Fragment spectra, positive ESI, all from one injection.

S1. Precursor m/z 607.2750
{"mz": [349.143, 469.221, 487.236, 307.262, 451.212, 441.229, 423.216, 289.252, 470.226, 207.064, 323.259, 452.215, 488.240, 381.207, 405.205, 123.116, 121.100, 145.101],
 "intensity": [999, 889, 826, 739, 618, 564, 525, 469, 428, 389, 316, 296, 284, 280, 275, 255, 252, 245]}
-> Ion formula probably C31H43O12+. Retention 218 s.

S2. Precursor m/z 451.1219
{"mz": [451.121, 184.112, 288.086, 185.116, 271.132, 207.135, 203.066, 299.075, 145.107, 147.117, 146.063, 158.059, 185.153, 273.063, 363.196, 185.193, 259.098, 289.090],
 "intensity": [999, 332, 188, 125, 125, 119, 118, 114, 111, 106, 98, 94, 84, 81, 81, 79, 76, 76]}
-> Ion formula probably C19H24NaO11+. This scan alone may not settle the call. Retention 219 s.

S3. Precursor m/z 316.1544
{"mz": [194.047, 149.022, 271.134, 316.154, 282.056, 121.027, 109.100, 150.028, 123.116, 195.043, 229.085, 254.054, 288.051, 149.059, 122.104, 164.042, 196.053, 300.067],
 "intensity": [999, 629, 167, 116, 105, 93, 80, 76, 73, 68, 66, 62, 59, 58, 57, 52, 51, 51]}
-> Ion formula probably C18H22NO4+. Retention 301 s.

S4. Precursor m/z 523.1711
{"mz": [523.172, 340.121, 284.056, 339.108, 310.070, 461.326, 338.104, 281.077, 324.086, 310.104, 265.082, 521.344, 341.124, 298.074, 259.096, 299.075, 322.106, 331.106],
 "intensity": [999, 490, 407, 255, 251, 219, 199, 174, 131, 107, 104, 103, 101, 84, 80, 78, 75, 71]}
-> Ranked ion formulas (unconfirmed): C27H27N2O9+, score 0.24. Retention 303 s.

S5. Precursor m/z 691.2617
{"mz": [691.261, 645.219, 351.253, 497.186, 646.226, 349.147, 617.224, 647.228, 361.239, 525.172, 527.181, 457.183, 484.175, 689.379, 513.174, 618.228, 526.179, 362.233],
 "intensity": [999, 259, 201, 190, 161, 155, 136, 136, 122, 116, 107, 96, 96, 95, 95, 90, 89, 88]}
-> Losses from the precursor: C2H6O to 645.219. Retention 311 s.

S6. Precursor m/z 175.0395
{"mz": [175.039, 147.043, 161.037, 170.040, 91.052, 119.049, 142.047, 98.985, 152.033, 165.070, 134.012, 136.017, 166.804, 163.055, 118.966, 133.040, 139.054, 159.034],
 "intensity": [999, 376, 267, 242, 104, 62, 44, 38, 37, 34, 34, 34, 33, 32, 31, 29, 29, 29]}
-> Ion formula C10H7O3+; adduct and structure open. This scan alone may not settle the call. Retention 327 s.

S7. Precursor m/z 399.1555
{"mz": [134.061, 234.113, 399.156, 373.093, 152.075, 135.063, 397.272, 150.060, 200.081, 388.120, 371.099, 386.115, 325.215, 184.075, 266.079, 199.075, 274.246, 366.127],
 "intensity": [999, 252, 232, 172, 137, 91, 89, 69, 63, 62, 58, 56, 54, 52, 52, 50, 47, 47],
 "annotation": ["C8H8NO+", "C13H16NO3+", "precursor", "", "", "", "", "", "", "", "", "", "", "C12H10NO+", "", "C13H11O2+", "", ""]}
-> Ion formula probably C21H23N2O6+. Retention 331 s.

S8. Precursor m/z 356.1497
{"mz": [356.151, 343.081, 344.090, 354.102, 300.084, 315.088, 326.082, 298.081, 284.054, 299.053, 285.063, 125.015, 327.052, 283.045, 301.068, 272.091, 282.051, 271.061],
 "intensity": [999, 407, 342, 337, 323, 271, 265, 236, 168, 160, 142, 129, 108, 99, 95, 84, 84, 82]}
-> Ion formula probably C20H22NO5+. Much of the strong signal is not assigned to this ion. Retention 346 s.

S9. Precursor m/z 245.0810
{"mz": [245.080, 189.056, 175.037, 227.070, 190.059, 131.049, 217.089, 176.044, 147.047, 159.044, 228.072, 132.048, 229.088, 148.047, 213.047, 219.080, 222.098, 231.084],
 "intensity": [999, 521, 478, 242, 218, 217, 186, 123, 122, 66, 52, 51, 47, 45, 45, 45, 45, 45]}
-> Ion formula C14H13O4+; adduct and structure open. Retention 354 s.

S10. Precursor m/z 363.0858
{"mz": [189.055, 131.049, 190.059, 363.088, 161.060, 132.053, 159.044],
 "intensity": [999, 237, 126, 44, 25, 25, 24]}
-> Ranked ion formulas (unconfirmed): C13H19N2O8S+, score 0.32; C15H16N4O5P+, score 0.10. Retention 361 s.

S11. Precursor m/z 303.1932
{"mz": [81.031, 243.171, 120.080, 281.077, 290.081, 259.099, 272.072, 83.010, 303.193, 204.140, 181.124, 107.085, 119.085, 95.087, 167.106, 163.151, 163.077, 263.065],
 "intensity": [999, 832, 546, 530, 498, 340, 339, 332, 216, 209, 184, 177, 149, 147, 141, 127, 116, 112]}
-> Losses from the precursor: C2H4O2 to 243.171. Small ions: 107.085 C8H11+. Retention 365 s.

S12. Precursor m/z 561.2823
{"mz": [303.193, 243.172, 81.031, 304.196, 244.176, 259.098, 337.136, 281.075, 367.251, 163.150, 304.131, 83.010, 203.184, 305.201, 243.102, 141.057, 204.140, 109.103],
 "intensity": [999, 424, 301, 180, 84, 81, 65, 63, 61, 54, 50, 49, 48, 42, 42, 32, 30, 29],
 "annotation": ["C17H28NaO3+", "C15H24NaO+", "C3H6NaO+", "", "", "C15H15O4+", "", "", "", "", "", "C2H4NaO2+", "", "", "C15H15O3+", "", "", ""]}
-> Ion formula probably C32H42NaO7+. Retention 366 s.

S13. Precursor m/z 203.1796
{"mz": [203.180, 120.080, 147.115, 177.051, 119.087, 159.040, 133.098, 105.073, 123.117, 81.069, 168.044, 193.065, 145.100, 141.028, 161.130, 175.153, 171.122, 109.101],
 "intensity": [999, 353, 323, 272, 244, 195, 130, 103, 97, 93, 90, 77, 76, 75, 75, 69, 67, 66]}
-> Small ions: 123.117 C9H15+, 109.101 C8H13+. Retention 366 s.

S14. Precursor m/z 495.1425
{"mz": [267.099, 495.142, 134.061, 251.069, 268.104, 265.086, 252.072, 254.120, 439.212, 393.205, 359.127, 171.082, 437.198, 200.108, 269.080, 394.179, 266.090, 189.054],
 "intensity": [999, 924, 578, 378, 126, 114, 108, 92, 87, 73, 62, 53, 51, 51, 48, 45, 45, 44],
 "annotation": ["C15H16NaO3+", "precursor", "", "C14H12NaO3+", "", "C17H13O3+", "", "", "", "", "", "", "", "", "C16H13O4+", "", "", "C11H9O3+"]}
-> C28H24NaO7+; most likely C28H24O7 as [M+Na]+. No structure assigned. Another ion of the same compound would help confirm this. Retention 377 s.

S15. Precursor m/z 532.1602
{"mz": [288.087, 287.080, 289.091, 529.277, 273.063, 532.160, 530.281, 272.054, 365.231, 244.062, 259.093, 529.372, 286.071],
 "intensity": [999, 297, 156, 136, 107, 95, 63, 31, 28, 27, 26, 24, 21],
 "annotation": ["C15H14NO5+", "C15H13NO5+•", "", "", "C14H11NO5+•", "precursor", "", "", "", "", "", "", ""]}
-> C29H26NO9+; most likely C29H25NO9 as [M+H]+. No structure assigned. Retention 381 s.
Possible structures for C29H25NO9 [M+H]+ (probability): COc1cc(O)c2c(=O)c3ccc(O)c(OC4c5c(ccc6ccc(=O)oc56)OC(C)(C)C4O)c3n(C)c2c1 (0.45); other (0.55)

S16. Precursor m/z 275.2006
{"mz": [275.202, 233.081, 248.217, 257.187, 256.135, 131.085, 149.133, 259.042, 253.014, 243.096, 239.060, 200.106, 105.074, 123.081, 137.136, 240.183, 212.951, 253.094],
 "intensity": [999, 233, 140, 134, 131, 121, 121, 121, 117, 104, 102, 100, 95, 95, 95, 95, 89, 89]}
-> Ion formula probably C18H27O2+. Retention 386 s.

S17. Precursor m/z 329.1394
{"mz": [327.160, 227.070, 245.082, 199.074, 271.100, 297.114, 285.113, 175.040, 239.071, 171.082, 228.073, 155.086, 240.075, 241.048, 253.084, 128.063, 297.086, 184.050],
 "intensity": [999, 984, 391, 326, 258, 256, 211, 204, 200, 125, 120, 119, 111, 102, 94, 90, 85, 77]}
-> Ion formula C19H21O5+; adduct and structure open. This scan alone may not settle the call. Retention 391 s.

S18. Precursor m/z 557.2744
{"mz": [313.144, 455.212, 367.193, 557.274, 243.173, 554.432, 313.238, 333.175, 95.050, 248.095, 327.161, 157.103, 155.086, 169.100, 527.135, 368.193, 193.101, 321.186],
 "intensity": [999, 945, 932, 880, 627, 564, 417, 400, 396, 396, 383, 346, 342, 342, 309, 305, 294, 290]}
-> Ion formula probably C31H41O9+. This scan alone may not settle the call. Retention 401 s.

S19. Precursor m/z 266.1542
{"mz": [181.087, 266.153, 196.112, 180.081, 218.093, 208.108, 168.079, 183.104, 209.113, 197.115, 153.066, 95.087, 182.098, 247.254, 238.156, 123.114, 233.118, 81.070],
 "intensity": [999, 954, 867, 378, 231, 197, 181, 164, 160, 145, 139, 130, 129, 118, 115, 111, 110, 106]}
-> C18H20NO+; most likely C18H19NO as [M+H]+. No structure assigned. Retention 426 s.

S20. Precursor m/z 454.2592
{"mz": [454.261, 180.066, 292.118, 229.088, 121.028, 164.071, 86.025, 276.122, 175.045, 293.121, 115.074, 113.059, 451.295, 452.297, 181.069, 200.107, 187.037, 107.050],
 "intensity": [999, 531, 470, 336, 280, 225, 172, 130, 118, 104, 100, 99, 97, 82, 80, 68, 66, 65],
 "annotation": ["precursor", "C9H10NO3+", "C15H18NO5+", "C17H11N+•", "C7H5O2+", "C9H10NO2+", "C3H4NO2+", "C15H18NO4+", "", "", "C6H11O2+", "C6H9O2+", "", "", "", "C13H14NO+", "", ""]}
-> Ion formula probably C27H36NO5+. Retention 445 s.

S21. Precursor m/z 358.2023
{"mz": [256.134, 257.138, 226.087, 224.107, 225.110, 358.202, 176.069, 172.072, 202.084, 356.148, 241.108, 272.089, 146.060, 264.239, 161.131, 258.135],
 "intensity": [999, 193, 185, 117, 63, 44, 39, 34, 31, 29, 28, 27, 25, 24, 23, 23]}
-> Ranked ion formulas (unconfirmed): C21H28NO4+, score 0.67. If C21H28NO4+: fragments: 256.134 C16H18NO2+, 226.087 C14H12NO2+, 224.107 C15H14NO+. Retention 446 s.

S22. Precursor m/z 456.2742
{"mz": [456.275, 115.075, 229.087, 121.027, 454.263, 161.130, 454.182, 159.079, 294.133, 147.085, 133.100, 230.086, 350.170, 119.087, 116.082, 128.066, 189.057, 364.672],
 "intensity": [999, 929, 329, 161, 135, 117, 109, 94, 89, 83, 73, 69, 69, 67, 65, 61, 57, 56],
 "annotation": ["precursor", "C6H11O2+", "C14H13O3+", "", "", "", "", "", "C15H20NO5+", "", "", "", "", "", "", "", "", ""]}
-> Ion formula probably C27H38NO5+. Retention 468 s.

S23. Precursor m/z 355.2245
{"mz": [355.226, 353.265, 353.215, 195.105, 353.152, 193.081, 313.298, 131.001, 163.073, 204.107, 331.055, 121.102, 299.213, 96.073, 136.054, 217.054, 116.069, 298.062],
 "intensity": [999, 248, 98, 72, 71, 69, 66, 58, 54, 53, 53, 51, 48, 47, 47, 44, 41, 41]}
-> Ion formula C21H32NaO3+; adduct and structure open. Another ion of the same compound would help confirm this. Retention 544 s.

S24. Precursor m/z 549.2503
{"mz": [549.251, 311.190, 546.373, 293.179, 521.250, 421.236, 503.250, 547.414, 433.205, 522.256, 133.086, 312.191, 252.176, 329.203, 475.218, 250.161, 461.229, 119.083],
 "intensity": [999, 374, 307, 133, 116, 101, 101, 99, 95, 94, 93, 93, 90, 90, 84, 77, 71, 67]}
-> Small ions: 133.086 C6H13O3+. Retention 547 s.

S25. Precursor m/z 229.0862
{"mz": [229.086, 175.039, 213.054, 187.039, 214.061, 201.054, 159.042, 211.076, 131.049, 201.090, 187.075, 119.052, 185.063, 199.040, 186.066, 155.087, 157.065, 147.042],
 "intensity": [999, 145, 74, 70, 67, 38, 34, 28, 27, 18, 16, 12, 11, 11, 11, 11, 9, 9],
 "annotation": ["precursor", "C10H7O3+ (C4H6 lost)", "", "C11H7O3+ (C3H6 lost)", "", "", "", "C14H11O2+ (H2O lost)", "C9H7O+ (C5H6O2 lost)", "C13H13O2+ (CO lost)", "C12H11O2+ (C2H2O lost)", "", "", "", "", "", "C11H9O+ (C3H4O2 lost)", ""]}
-> Ion formula C14H13O3+; adduct and structure open. This scan alone may not settle the call. Retention 554 s.
Possible structures (probability): Marmesin, CC(C)(O)C1Cc2cc3ccc(=O)oc3cc2O1 as [M+H-H2O]+ (0.10); angenomalin, C=C(C)C1Cc2c(ccc3ccc(=O)oc23)O1 as [M+H]+ (0.04); CC1(C)Oc2ccc3ccc(=O)oc3c2CC1O as [M+H-H2O]+ (0.03); other (0.83)

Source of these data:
Species: Citrus sinensis
MS platform: maXis 4G
Preparation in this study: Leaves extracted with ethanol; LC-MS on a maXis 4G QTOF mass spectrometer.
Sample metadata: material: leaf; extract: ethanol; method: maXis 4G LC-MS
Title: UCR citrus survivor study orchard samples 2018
